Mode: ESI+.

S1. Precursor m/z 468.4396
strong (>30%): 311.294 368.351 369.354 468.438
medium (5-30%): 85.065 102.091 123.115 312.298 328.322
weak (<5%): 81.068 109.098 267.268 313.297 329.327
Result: Tentatively CCCCCCCCCCCCCCCCCC(=O)OCCN1C(C)(C)CC(O)CC1(C)C or a related isomer (C29H57NO3, [M+H]+). Class: Fatty Acyls. Estimated probability 0.61. tR 9.1 min.
Peak formulas, by exact mass: 468.438 C29H58NO3+ (precursor); 368.351 C23H46NO2+; 311.294 C20H39O2+; 102.091 C5H12NO+; 85.065 C5H9O+
Candidates for C29H57NO3 [M+H]+, with the chance of each: CCCCCCCCCCCCCCCCCC(=O)OCCN1C(C)(C)CC(O)CC1(C)C: 61%; other: 39%

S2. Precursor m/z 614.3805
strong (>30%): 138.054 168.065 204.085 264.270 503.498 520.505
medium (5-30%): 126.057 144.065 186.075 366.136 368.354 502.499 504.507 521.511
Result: Fragments with one fitting formula: 144.065 C6H10NO3+. tR 9.2 min.

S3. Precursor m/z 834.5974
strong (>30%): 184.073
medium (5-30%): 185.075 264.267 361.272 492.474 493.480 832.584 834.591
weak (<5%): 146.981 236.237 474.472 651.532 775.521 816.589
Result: Likely formula C48H84NO8P ([M+H]+, ion C48H85NO8P+). Estimated probability 0.93. tR 9.9 min.
Peak formulas, by exact mass: 816.589 C48H83NO7P+ (H2O lost); 492.474 C32H62NO2+; 361.272 C23H37O3+; 264.267 C18H34N+; 184.073 C5H15NO4P+

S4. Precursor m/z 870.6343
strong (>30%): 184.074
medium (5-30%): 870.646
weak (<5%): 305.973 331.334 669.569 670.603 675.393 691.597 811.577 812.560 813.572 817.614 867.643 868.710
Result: Best ion formula, uncertain: C52H89NO7P+. This scan alone may not settle the call. tR 10.1 min.

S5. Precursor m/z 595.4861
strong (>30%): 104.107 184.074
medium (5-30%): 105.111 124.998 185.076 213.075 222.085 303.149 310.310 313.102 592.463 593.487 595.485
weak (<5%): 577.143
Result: Tentatively the lipid LPC O-24:0 (C32H68NO6P, [M+H]+). The selected precursor is its M+1 isotope peak. Estimated probability 0.56. tR 8.9 min.

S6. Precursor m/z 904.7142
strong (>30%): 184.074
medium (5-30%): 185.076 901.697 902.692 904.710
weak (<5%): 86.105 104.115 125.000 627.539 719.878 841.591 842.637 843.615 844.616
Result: Best ion formula, uncertain: C54H99NO7P+. This scan alone may not settle the call. tR 10.2 min.

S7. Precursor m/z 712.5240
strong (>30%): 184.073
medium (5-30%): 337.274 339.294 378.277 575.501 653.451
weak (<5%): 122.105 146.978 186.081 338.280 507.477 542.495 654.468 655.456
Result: Likely formula C40H74NO7P ([M+H]+, ion C40H75NO7P+). This scan alone may not settle the call. Estimated probability 0.77. tR 9.5 min.
Peak formulas, by exact mass: 653.451 C37H66O7P+ (C3H9N lost); 575.501 C37H67O4+; 378.277 C26H36NO+; 184.073 C5H15NO4P+

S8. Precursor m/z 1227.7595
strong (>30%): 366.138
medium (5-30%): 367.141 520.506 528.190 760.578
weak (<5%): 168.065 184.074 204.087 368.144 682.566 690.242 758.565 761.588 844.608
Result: Tentatively CCCCCCCCCCCCCC=CC(O)C(COC1OC(CO)C(OC2OC(CO)C(OC3OC(CO)C(O)C(O)C3NC(C)=O)C(OC3OC(CO)C(O)C(O)C3O)C2O)C(O)C1O)NC(=O)CCCCCCCCCCCCCCC or a related isomer (C60H110N2O23, [M+H]+). Estimated probability 0.51. tR 9.2 min.
Peak formulas, by exact mass: 366.138 C14H24NO10+; 184.074 C12H10NO+

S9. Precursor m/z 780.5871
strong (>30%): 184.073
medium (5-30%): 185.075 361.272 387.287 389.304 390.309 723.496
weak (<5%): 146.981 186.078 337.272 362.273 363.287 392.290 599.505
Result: Best ion formula, uncertain: C45H83NO7P+. tR 10.2 min.
Peak formulas, by exact mass: 389.304 C25H41O3+; 387.287 C25H39O3+; 361.272 C23H37O3+; 184.073 C5H15NO4P+

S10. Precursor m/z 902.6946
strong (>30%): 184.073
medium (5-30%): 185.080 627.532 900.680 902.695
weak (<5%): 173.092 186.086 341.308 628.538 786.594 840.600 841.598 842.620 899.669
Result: Best ion formula, uncertain: C54H97NO7P+. Estimated probability 0.67. tR 9.2 min.
Peak formulas, by exact mass: 902.695 C54H97NO7P+ (precursor); 627.532 C41H71O4+; 185.080 C9H13O4+; 184.073 C5H15NO4P+

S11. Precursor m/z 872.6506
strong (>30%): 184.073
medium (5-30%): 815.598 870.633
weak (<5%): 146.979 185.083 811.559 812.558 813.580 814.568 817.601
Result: Best ion formula, uncertain: C52H91NO7P+. This scan alone may not settle the call. Estimated probability 0.72. tR 9.7 min.
Peak formulas, by exact mass: 184.073 C5H15NO4P+

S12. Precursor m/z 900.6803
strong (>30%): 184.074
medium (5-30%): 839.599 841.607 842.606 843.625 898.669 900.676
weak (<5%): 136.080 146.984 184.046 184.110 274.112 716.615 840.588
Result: Best ion formula, uncertain: C54H95NO7P+. This scan alone may not settle the call. tR 9.1 min.

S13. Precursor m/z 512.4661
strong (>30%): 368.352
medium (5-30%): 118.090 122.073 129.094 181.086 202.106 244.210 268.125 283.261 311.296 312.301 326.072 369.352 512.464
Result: Best ion formula, uncertain: C31H62NO4+. This scan alone may not settle the call. Estimated probability 0.80. tR 9.1 min.
Peak formulas, by exact mass: 512.464 C31H62NO4+ (precursor); 368.352 C23H46NO2+

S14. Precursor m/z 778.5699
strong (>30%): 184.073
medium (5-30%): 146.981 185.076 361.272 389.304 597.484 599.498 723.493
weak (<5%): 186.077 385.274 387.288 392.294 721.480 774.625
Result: Likely formula C45H80NO7P ([M+H]+, ion C45H81NO7P+). Estimated probability 0.75. tR 9.1 min.
Peak formulas, by exact mass: 389.304 C25H41O3+; 361.272 C23H37O3+; 184.073 C5H15NO4P+

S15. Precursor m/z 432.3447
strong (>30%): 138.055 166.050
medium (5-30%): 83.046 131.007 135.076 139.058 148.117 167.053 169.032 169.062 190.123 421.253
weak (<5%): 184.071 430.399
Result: Best ion formula, uncertain: C27H46NO3+. This scan alone may not settle the call. Estimated probability 0.76. tR 9.4 min.
Peak formulas, by exact mass: 166.050 C8H8NO3+; 138.055 C7H8NO2+

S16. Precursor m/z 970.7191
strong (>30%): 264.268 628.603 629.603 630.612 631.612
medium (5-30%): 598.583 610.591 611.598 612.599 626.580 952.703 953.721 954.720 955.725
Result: Best ion formula, uncertain: C54H100NO13+. This scan alone may not settle the call. tR 10.1 min.

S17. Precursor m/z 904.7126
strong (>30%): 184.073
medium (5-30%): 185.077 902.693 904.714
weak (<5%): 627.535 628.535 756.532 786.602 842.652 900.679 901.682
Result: Likely formula C54H98NO7P ([M+H]+, ion C54H99NO7P+). Estimated probability 0.87. tR 9.2 min.
Peak formulas, by exact mass: 904.714 C54H99NO7P+ (precursor); 627.535 C41H71O4+; 184.073 C5H15NO4P+

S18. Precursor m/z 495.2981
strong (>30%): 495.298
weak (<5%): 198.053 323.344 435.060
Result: Best ion formula, uncertain: C29H45NaO3P+. This ion alone may not settle the call. tR 9.8 min.

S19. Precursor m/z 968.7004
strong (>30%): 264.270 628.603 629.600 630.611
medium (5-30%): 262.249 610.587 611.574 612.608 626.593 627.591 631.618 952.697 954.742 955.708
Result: Tentatively the lipid Hex2Cer 42:4;O2 (C54H97NO13, [M+H]+). tR 10.2 min.

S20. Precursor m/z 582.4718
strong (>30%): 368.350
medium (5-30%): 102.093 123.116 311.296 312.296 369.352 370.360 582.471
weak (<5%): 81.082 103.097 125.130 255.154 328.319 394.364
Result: Best ion formula, uncertain: C34H64NO6+. This scan alone may not settle the call. Estimated probability 0.81. tR 9.8 min.
Peak formulas, by exact mass: 582.471 C34H64NO6+ (precursor); 368.350 C23H46NO2+; 123.116 C9H15+

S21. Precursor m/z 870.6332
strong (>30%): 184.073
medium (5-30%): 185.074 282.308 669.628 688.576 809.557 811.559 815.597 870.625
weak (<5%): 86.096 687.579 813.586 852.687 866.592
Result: Best ion formula, uncertain: C52H89NO7P+. This scan alone may not settle the call. Estimated probability 0.72. tR 9.4 min.
Peak formulas, by exact mass: 811.559 C49H80O7P+ (C3H9N lost); 688.576 C43H79NO3P+; 184.073 C5H15NO4P+; 86.096 C5H12N+

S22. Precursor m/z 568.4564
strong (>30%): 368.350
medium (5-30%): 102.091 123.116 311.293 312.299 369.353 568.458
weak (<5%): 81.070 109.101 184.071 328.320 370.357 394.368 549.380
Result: Likely formula C33H61NO6 ([M+H]+, ion C33H62NO6+). Estimated probability 0.83. tR 9.1 min.
Peak formulas, by exact mass: 568.458 C33H62NO6+ (precursor); 368.350 C23H46NO2+; 311.293 C20H39O2+; 123.116 C9H15+; 102.091 C5H12NO+
Candidates for C33H61NO6 [M+H]+, with the chance of each: CCCCCCCCCCCCCCCCCC(=O)OCCN1C(C)(C)CC(OC(=O)CCC(=O)O)CC1(C)C (in silico): 21%; other: 79%

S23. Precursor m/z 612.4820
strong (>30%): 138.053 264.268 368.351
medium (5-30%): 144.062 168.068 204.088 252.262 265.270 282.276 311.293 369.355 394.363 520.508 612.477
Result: Best ion formula, uncertain: C35H66NO7+. This scan alone may not settle the call. Estimated probability 0.74. tR 9.1 min.
Peak formulas, by exact mass: 612.477 C35H66NO7+ (precursor); 368.351 C23H46NO2+; 311.293 C20H39O2+; 264.268 C18H34N+

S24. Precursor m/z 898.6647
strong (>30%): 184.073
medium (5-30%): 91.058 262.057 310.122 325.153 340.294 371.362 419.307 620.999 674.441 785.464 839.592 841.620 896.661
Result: Tentatively the lipid PC O-46:9 (C54H92NO7P, [M+H]+). This scan alone may not settle the call. Estimated probability 0.69. tR 9.2 min.
Peak formulas, by exact mass: 839.592 C51H84O7P+ (C3H9N lost); 310.122 C22H16NO+; 184.073 C5H15NO4P+

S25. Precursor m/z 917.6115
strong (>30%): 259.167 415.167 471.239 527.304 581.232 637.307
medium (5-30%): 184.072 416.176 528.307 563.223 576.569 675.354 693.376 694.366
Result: Best ion formula, uncertain: C56H85O10+. This scan alone may not settle the call. tR 10.1 min.

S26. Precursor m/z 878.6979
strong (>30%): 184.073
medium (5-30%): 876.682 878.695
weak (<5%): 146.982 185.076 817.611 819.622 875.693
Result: Likely formula C52H96NO7P ([M+H]+, ion C52H97NO7P+). Estimated probability 0.87. tR 10.3 min.
Peak formulas, by exact mass: 878.695 C52H97NO7P+ (precursor); 184.073 C5H15NO4P+

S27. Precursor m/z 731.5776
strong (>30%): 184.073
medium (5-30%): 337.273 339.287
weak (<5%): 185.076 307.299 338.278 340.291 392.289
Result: Best ion formula, uncertain: C41H81NO7P+. The selected precursor is its M+1 isotope peak. Estimated probability 0.86. tR 9.8 min.

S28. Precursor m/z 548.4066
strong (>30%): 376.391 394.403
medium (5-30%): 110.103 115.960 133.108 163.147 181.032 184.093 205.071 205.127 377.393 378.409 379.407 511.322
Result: Probably LPE O-24:2, C29H58NO6P, as [M+H]+. This scan alone may not settle the call. Estimated probability 0.76. tR 9.7 min.
Peak formulas, by exact mass: 394.403 C26H52NO+; 378.409 C26H52N+; 376.391 C26H50N+; 163.147 C12H19+

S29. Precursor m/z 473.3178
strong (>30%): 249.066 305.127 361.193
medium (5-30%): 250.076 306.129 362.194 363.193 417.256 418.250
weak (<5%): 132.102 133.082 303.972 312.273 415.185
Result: Likely formula C29H45O3P ([M+H]+, ion C29H46O3P+). This scan alone may not settle the call. Estimated probability 0.85. tR 9.8 min.
Peak formulas, by exact mass: 361.193 C21H30O3P+; 249.066 C13H14O3P+
Candidates for C29H45O3P [M+H]+, with the chance of each: bis(2,4-ditert-butylphenyl) methyl phosphite, COP(Oc1ccc(C(C)(C)C)cc1C(C)(C)C)Oc1ccc(C(C)(C)C)cc1C(C)(C)C: 24%; CC(C)(C)c1ccc(OP(C)(=O)Oc2ccc(C(C)(C)C)cc2C(C)(C)C)c(C(C)(C)C)c1: 7%; Cc1cc(C(C)(C)C)c(OP(O)Oc2ccc(C(C)(C)C)cc2C(C)(C)C)c(C(C)(C)C)c1: 3%; other: 66%

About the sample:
Source: Homo sapiens
MS platform: maXis
Study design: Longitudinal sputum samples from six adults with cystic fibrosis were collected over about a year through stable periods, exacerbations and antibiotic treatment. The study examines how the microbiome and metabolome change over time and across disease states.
This injection: method: Bruker maXis Impact II, C18 reversed-phase LC-MS/MS; clinical group: cystic fibrosis; material: sputum; extract: ethyl acetate and methanol
Dataset: Longitudinal CF Sputum Samples
Tags: Cystic Fibrosis
MassIVE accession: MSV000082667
